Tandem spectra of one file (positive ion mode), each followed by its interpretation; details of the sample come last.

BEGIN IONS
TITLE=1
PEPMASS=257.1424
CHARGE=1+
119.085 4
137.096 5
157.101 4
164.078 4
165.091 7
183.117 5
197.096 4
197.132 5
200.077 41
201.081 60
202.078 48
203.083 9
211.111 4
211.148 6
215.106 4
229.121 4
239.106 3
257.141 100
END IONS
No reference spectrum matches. No confident formula. Mass differences fit C4H8 to 201.081. Small ions: 137.096 C9H13O+, 119.085 C9H11+. tR 7.0 min.

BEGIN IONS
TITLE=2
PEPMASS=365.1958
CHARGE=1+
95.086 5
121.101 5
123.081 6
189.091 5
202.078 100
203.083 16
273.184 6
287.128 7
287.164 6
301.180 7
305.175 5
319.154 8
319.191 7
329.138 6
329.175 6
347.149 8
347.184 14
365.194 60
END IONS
Tentative composition C20H29O6+. This spectrum alone may not be enough to confirm it. tR 7.0 min.

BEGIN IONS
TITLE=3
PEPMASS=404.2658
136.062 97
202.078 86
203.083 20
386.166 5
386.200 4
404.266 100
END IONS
C21H34N5O3+; most likely C21H33N5O3 as [M+H]+. No structure assigned. This scan alone may not settle the call. (p = 0.78). tR 7.0 min.
Ranked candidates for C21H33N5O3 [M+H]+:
  O=C(O)CCCCCCCCCCCCCCC(=O)Nc1ncnc2nc[nH]c12 (in silico) (0.16)
  other (0.84)
Peaks:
  136.062 C5H6N5+
  404.266 C21H34N5O3+ (precursor)

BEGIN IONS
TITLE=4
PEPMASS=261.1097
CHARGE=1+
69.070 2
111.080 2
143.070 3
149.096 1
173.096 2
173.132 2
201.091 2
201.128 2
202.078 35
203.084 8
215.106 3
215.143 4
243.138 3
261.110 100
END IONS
Ion formula C13H18NaO4+; adduct and structure open. This ion alone may not settle the call. tR 7.1 min.

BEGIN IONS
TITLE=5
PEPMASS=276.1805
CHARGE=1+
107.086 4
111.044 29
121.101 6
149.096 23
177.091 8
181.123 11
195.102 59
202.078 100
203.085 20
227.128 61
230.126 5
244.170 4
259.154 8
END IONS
C13H26NO5+; most likely C13H22O5 as [M+NH4]+. No structure assigned. Class: Fatty Acyls. (p = 0.93). tR 7.1 min.
Ranked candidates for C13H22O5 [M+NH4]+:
  dimethyl 6-oxoundecanedioate, COC(=O)CCCCC(=O)CCCCC(=O)OC (0.24)
  other (0.76)
Peaks:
  107.086 C8H11+
  111.044 C6H7O2+
  149.096 C10H13O+
  177.091 C11H13O2+ (C2H13NO3 lost)
  181.123 C11H17O2+ (C2H9NO3 lost)
  195.102 C11H15O3+ (C2H11NO2 lost)
  227.128 C12H19O4+ (CH7NO lost)
  259.154 C13H23O5+ (NH3 lost)

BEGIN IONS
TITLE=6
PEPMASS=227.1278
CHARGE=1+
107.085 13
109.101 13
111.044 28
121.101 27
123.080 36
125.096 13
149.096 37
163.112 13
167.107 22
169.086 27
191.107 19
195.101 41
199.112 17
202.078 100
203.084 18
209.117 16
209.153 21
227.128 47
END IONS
C12H19O4+; most likely C12H18O4 as [M+H]+. No structure assigned. (p = 0.86). tR 7.1 min.
Peaks:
  107.085 C8H11+
  109.101 C8H13+
  111.044 C6H7O2+
  125.096 C8H13O+
  149.096 C10H13O+ (C2H6O3 lost)
  163.112 C11H15O+ (CH2O2 + H2O lost)
  167.107 C10H15O2+ (C2H4O2 lost)
  169.086 C9H13O3+ (C3H6O lost)
  191.107 C12H15O2+ (2 H2O lost)
  195.101 C11H15O3+ (CH4O lost)
  209.117 C12H17O3+ (H2O lost)
  227.128 C12H19O4+ (precursor)

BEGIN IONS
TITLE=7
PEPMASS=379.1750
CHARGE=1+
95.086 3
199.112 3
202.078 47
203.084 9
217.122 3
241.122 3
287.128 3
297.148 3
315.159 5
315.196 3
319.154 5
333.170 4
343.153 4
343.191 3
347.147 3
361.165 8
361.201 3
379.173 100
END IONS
C20H27O7+; most likely C20H26O7 as [M+H]+. No structure assigned. This scan alone may not settle the call. (p = 0.85). tR 7.1 min.
Peaks:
  95.086 C7H11+
  199.112 C14H15O+
  217.122 C14H17O2+
  241.122 C16H17O2+
  287.128 C17H19O4+ (C3H8O3 lost)
  297.148 C19H21O3+ (CH6O4 lost)
  315.159 C19H23O4+ (CH2O2 + H2O lost)
  319.154 C18H23O5+ (C2H4O2 lost)
  333.170 C19H25O5+ (CH2O2 lost)
  343.153 C20H23O5+ (2 H2O lost)
  361.165 C20H25O6+ (H2O lost)
  379.173 C20H27O7+ (precursor)

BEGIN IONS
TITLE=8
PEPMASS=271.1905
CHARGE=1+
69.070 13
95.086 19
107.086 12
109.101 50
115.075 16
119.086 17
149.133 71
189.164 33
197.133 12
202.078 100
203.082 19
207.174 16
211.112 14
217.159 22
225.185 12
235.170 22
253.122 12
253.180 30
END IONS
C15H27O4+; most likely C15H26O4 as [M+H]+. No structure assigned. (p = 0.83). tR 7.1 min.
Peaks:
  69.070 C5H9+
  95.086 C7H11+
  107.086 C8H11+
  109.101 C8H13+
  115.075 C6H11O2+
  119.086 C9H11+
  149.133 C11H17+
  189.164 C14H21+ (CH6O4 lost)
  207.174 C14H23O+ (CH2O2 + H2O lost)
  217.159 C15H21O+ (3 H2O lost)
  225.185 C14H25O2+ (CH2O2 lost)
  235.170 C15H23O2+ (2 H2O lost)
  253.180 C15H25O3+ (H2O lost)

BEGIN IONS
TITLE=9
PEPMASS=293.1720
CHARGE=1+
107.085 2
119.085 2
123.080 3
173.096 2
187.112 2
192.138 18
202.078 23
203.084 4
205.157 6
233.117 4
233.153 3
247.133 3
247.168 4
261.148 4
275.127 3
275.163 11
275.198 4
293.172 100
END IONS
Tentative composition C15H26NaO4+. This ion alone may not settle the call. tR 7.1 min.

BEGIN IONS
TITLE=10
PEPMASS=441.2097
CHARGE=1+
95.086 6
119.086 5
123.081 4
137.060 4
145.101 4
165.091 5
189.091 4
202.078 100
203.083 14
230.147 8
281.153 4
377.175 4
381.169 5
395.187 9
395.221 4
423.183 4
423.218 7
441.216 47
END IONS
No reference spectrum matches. No confident formula. Small ions: 165.091 C10H13O2+, 95.086 C7H11+. tR 7.1 min.

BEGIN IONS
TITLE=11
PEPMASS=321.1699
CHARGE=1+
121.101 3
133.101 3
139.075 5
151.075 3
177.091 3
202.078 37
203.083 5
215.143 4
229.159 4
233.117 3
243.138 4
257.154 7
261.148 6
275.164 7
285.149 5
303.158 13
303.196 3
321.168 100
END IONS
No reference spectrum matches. No confident formula. Mass differences fit 2 H2O to 285.149, CH2O2 to 275.164, C2H4O2 to 261.148, CH2O2 + H2O to 257.154. Small ions: 151.075 C9H11O2+, 139.075 C8H11O2+, 133.101 C10H13+. tR 7.1 min.

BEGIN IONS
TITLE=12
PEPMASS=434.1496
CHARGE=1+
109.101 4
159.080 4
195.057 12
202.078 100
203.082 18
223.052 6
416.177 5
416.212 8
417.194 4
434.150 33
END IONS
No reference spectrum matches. No confident formula. tR 7.2 min.

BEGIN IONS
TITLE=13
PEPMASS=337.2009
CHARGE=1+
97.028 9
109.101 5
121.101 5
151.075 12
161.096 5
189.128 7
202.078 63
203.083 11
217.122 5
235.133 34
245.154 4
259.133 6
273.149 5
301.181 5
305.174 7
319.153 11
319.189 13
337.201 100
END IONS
Tentative composition C19H29O5+. tR 7.2 min.

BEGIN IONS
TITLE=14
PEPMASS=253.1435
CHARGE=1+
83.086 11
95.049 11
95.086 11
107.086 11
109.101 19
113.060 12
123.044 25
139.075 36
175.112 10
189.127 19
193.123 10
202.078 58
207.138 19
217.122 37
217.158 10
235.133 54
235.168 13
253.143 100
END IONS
C14H21O4+; most likely C14H20O4 as [M+H]+. No structure assigned. (p = 0.83). tR 7.2 min.
Peaks:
  83.086 C6H11+
  95.049 C6H7O+
  95.086 C7H11+
  107.086 C8H11+
  109.101 C8H13+
  113.060 C6H9O2+
  123.044 C7H7O2+
  139.075 C8H11O2+
  175.112 C12H15O+ (C2H6O3 lost)
  189.127 C13H17O+ (CH2O2 + H2O lost)
  193.123 C12H17O2+ (C2H4O2 lost)
  207.138 C13H19O2+ (CH2O2 lost)
  217.122 C14H17O2+ (2 H2O lost)
  235.133 C14H19O3+ (H2O lost)
  253.143 C14H21O4+ (precursor)

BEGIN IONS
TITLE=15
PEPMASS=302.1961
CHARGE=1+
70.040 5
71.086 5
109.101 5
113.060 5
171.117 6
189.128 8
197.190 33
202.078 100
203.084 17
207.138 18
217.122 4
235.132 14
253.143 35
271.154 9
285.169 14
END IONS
Tentative composition C15H28NO5+. tR 7.2 min.

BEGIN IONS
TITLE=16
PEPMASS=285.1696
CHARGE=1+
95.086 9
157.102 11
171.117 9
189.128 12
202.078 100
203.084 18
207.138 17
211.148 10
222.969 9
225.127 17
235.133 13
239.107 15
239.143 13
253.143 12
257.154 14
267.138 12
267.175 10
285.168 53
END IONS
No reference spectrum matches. No confident formula. Mass differences fit CH4O to 253.143. Small ions: 95.086 C7H11+. tR 7.2 min.

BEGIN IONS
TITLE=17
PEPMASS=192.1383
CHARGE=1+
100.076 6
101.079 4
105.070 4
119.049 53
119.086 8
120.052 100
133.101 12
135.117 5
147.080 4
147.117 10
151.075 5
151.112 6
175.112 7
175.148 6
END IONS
Ion formula C12H18NO+; adduct and structure open. Much of the strong signal is not assigned to this ion. tR 7.3 min.

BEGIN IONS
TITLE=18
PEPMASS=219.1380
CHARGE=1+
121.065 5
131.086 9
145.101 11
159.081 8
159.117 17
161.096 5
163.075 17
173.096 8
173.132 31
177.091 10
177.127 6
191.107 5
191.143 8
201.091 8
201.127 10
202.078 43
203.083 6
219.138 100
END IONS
Ion formula C14H19O2+; adduct and structure open. (p = 1.00). tR 7.3 min.
Peaks:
  121.065 C8H9O+ (C6H10O lost)
  131.086 C10H11+ (C4H8O2 lost)
  145.101 C11H13+ (C3H6O2 lost)
  159.081 C11H11O+ (C3H8O lost)
  159.117 C12H15+ (C2H4O2 lost)
  161.096 C11H13O+ (C3H6O lost)
  163.075 C10H11O2+ (C4H8 lost)
  173.096 C12H13O+ (C2H6O lost)
  173.132 C13H17+ (CH2O2 lost)
  177.091 C11H13O2+ (C3H6 lost)
  177.127 C12H17O+ (C2H2O lost)
  191.107 C12H15O2+ (C2H4 lost)
  191.143 C13H19O+ (CO lost)
  201.127 C14H17O+ (H2O lost)
  219.138 C14H19O2+ (precursor)

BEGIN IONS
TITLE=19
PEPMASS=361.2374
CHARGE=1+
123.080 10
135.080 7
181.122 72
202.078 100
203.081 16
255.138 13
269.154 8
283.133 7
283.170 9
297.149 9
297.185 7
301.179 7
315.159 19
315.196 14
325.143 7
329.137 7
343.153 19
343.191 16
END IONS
Tentative composition C22H33O4+. tR 7.4 min.

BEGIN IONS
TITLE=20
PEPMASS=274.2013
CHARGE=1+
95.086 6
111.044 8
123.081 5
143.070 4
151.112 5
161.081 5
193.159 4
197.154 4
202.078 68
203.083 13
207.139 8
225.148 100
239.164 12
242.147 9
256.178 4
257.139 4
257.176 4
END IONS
Tentative composition C14H28NO4+. This ion alone may not settle the call. (p = 0.79). tR 7.4 min.
Peaks:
  95.086 C7H11+
  111.044 C6H7O2+
  143.070 C7H11O3+
  161.081 C7H13O4+
  193.159 C13H21O+ (CH7NO3 lost)
  197.154 C12H21O2+ (C2H7NO2 lost)
  207.139 C13H19O2+ (CH9NO2 lost)
  225.148 C13H21O3+ (CH7NO lost)
  239.164 C14H23O3+ (H2O + NH3 lost)

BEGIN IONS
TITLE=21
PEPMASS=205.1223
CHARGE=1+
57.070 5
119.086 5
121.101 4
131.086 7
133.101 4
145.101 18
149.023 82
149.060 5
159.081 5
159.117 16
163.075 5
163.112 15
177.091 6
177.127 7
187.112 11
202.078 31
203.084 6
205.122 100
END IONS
Ion formula C13H17O2+; adduct and structure open. tR 7.4 min.

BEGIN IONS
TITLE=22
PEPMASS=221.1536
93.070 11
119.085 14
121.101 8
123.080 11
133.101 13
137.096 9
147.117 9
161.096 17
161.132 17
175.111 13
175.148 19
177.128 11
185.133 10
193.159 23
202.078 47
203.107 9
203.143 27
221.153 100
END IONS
Ion formula C14H21O2+; adduct and structure open. (p = 0.99). tR 7.4 min.
Peaks:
  93.070 C7H9+
  119.085 C9H11+
  133.101 C10H13+ (C4H8O2 lost)
  137.096 C9H13O+ (C5H8O lost)
  147.117 C11H15+ (C3H6O2 lost)
  161.096 C11H13O+ (C3H8O lost)
  161.132 C12H17+ (C2H4O2 lost)
  175.111 C12H15O+ (C2H6O lost)
  175.148 C13H19+ (CH2O2 lost)
  177.128 C12H17O+ (C2H4O lost)
  185.133 C14H17+ (2 H2O lost)
  193.159 C13H21O+ (CO lost)
  203.143 C14H19O+ (H2O lost)
  221.153 C14H21O2+ (precursor)

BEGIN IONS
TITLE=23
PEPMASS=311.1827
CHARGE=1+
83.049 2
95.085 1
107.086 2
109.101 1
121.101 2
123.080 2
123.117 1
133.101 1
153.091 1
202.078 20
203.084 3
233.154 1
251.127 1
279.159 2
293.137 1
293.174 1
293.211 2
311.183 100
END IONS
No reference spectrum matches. No confident formula. Small ions: 133.101 C10H13+, 123.117 C9H15+, 109.101 C8H13+, 107.086 C8H11+, 95.085 C7H11+, 83.049 C5H7O+. tR 7.4 min.

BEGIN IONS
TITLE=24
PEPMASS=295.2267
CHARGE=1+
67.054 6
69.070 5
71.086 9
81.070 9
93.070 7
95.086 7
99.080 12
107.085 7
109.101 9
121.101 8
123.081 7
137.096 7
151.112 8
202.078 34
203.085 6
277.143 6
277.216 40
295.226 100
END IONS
C18H31O3+; most likely C18H30O3 as [M+H]+. No structure assigned. (p = 0.88). tR 7.4 min.
Peaks:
  67.054 C5H7+
  69.070 C5H9+
  71.086 C5H11+
  81.070 C6H9+
  93.070 C7H9+
  95.086 C7H11+
  99.080 C6H11O+
  107.085 C8H11+
  109.101 C8H13+
  137.096 C9H13O+
  151.112 C10H15O+
  277.216 C18H29O2+ (H2O lost)
  295.226 C18H31O3+ (precursor)

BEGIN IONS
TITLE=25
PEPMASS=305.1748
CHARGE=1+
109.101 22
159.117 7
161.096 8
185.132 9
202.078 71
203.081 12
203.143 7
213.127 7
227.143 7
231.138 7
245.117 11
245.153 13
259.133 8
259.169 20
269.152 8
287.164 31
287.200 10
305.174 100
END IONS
Ion formula C18H25O4+; adduct and structure open. (p = 1.00). tR 7.5 min.
Peaks:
  109.101 C8H13+
  159.117 C12H15+
  161.096 C11H13O+
  185.132 C14H17+
  203.143 C14H19O+
  213.127 C15H17O+ (C3H8O3 lost)
  227.143 C16H19O+ (C2H6O3 lost)
  231.138 C15H19O2+ (C3H6O2 lost)
  245.117 C15H17O3+ (C3H8O lost)
  245.153 C16H21O2+ (C2H4O2 lost)
  259.133 C16H19O3+ (C2H6O lost)
  259.169 C17H23O2+ (CH2O2 lost)
  287.164 C18H23O3+ (H2O lost)
  305.174 C18H25O4+ (precursor)

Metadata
Listed for the study as a whole: Synechococcus, environmental samples
Instrument: Orbitrap Exploris 480
Preparation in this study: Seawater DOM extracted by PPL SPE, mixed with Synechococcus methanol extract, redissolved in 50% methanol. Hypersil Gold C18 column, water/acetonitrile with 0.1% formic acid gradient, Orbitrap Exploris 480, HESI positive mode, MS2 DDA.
Study design: An interlaboratory ring trial of LC-MS/MS on dissolved organic matter (DOM) from seawater mixed with a Synechococcus algal extract at defined proportions. The design compares sample mixes of marine DOM and algal extract, with blanks and QC mixes, to test reproducibility across laboratories.
Material: DOM extract with high algal extract (45 ug)
Method: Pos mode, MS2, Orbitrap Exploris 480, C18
Title: DOM Interlab Ring Trial LCMS - Lab 26
